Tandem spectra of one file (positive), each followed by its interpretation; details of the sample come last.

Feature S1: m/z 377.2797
+ (up to 10%):
79.0560,131.0866,133.1059,135.1153,145.0984,147.0802 [C10H11O+],178.0707,189.1268 [C13H17O+],201.1280 [C14H17O+],215.1051,215.1447,233.1478,243.1707 [C12H23N2O3+],253.1608,271.1683,293.1610,342.2424 [C22H32NO2+ (loss of H2O + NH3)],375.1440,375.2184
++ (10 to 30%):
360.2727
+++ (30 to 70%):
359.2684 [C22H35N2O2+ (loss of H2O)]
++++ (over 70%):
377.2794 [C22H37N2O3+ precursor]
Ion C22H37N2O3+, likely [M+H]+ of C22H36N2O3; structure open. Confidence 0.76. Eluted at 4.7 min.

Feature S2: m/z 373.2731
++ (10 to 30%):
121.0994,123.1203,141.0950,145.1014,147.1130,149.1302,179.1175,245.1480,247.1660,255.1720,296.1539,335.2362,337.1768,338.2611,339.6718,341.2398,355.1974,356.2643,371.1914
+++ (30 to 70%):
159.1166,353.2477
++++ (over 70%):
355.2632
Composition C24H37O3+; not identified further. Eluted at 4.5 min.

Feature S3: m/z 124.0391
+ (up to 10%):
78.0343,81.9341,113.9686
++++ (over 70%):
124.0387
Ion C6H6NO2+, likely [M+H]+ of C6H5NO2; structure open. Eluted at 4.6 min.

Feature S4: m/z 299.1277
+ (up to 10%):
105.0729,108.0526,131.0830,140.0498,235.1013,244.1411,245.0984,248.0780,253.1191,254.1286,256.2058,279.2407,287.1801
++ (10 to 30%):
159.0806 [C11H11O+],264.1059,282.1202,297.1624
+++ (30 to 70%):
107.0496 [C7H7O+],263.1067 [C18H15O2+ (loss of 2 H2O)],299.1296 [C18H19O4+ precursor]
++++ (over 70%):
133.0649 [C9H9O+],281.1163 [C18H17O3+ (loss of H2O)]
[M+H]+ of C18H18O4; best candidate, uncertain: Enterolactone, O=C1OCC(Cc2cccc(O)c2)C1Cc1cccc(O)c1. This scan alone may not settle the call. Confidence 0.54. Eluted at 4.6 min.
Candidates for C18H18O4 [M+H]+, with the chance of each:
  Enterolactone, O=C1OCC(Cc2cccc(O)c2)C1Cc1cccc(O)c1: 0.54
  3,4-bis[(4-hydroxyphenyl)methyl]oxolan-2-one, O=C1OCC(Cc2ccc(O)cc2)C1Cc1ccc(O)cc1: 0.05
  4,4-bis[(3-hydroxyphenyl)methyl]oxolan-2-one, O=C1CC(Cc2cccc(O)c2)(Cc2cccc(O)c2)CO1: 0.04
  something else: 0.37

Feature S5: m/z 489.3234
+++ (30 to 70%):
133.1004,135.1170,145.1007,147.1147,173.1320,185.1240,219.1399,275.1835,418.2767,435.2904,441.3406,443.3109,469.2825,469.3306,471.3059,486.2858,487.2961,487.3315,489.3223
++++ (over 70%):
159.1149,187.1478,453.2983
Mass differences fit 3 H2O to 435.2904. Low-mass fragments fit 173.1320 C13H17+, 145.1007 C11H13+, 135.1170 C10H15+, 133.1004 C10H13+. Eluted at 4.6 min.

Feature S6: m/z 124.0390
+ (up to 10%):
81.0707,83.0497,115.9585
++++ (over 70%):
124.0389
Composition C6H6NO2+; not identified further. Eluted at 4.7 min.

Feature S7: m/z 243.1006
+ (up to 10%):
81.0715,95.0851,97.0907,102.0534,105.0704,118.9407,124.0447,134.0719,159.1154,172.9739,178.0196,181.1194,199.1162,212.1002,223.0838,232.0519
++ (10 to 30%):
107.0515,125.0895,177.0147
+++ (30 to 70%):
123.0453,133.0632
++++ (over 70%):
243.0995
Low-mass fragments fit 105.0704 C8H9+, 95.0851 C7H11+. Eluted at 4.5 min.

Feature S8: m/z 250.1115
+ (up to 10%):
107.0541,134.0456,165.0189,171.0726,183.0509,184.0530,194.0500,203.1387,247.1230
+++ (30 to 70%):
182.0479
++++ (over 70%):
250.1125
Best ion formula, uncertain: C11H16N5S+. This scan alone may not settle the call. Eluted at 4.5 min.

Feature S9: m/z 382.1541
+ (up to 10%):
134.0450,165.0212 [C5H9O4S+],182.0152,183.0519,195.0515,251.1170,252.1042 [C13H18NO2S+]
++ (10 to 30%):
194.0482
++++ (over 70%):
182.0489 [C6H8N5S+],250.1110 [C11H16N5S+],382.1531 [C16H24N5O4S+ precursor]
[M+H]+ of C16H23N5O4S, probably CSc1nc(NCC=C(C)C)c2ncn(C3OC(CO)C(O)C3O)c2n1. Likely class: Purine nucleosides. Confidence 0.75. Eluted at 4.7 min.
Candidates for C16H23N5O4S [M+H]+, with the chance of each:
  CSc1nc(NCC=C(C)C)c2ncn(C3OC(CO)C(O)C3O)c2n1: 0.75
  something else: 0.25

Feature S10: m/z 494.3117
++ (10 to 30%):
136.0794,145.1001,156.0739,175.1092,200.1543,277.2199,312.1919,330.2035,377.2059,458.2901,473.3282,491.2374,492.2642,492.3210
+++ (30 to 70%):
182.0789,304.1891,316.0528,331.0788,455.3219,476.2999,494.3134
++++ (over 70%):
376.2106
Best ion formula, uncertain: C27H44NO7+. This scan alone may not settle the call. Eluted at 4.7 min.

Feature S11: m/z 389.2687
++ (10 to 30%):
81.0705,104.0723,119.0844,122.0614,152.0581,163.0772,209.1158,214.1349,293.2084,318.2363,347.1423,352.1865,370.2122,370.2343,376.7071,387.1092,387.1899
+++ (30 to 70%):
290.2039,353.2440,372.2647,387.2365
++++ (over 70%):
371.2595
Best ion formula, uncertain: C24H37O4+. Eluted at 4.3 min.

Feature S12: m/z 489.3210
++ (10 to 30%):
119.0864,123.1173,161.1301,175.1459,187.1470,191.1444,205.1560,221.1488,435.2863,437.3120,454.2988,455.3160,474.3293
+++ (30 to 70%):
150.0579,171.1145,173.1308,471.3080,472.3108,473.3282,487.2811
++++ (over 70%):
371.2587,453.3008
Best ion formula, uncertain: C29H45O6+. Eluted at 4.7 min.

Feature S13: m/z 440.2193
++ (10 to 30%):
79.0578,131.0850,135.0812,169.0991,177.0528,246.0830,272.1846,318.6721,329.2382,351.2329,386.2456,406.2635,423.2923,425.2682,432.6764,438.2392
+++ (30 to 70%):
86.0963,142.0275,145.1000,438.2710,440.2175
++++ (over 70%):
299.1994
Mass differences fit C2H8NO4P to 299.1994. Low-mass fragments fit 131.0850 C10H11+, 86.0963 C5H12N+. Commonly read as 86.0963 (leucine or isoleucine immonium), though other structures fit. Eluted at 4.4 min.

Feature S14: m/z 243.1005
+ (up to 10%):
105.0723,120.0578,124.0482,131.0421,134.0708,147.1087,149.0639,158.0096,161.0957 [C11H13O+ (loss of C4H2O2)],167.0794,183.1316,198.1169,207.0724,212.9801
+++ (30 to 70%):
107.0484 [C7H7O+]
++++ (over 70%):
123.0430 [C7H7O2+],133.0648 [C9H9O+],243.1003 [C15H15O3+ precursor]
Ion C15H15O3+, likely [M+H]+ of C15H14O3; structure open. This scan alone may not settle the call. Confidence 0.79. Eluted at 4.4 min.
Candidates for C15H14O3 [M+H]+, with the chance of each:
  Equol, Oc1ccc(C2COc3cc(O)ccc3C2)cc1: 0.19
  2-(2-hydroxyphenyl)-3,4-dihydro-2H-chromen-7-ol, Oc1ccc2c(c1)OC(c1ccccc1O)CC2: 0.03
  something else: 0.78

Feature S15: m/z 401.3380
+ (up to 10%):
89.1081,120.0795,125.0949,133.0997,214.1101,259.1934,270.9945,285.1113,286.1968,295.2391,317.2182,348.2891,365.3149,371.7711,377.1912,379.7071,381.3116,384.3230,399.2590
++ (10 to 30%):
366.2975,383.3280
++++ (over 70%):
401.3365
Best ion formula, uncertain: C22H45N2O4+. This scan alone may not settle the call. Eluted at 4.6 min.

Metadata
Organism: Mus musculus
Acquired on: maXis
Preparation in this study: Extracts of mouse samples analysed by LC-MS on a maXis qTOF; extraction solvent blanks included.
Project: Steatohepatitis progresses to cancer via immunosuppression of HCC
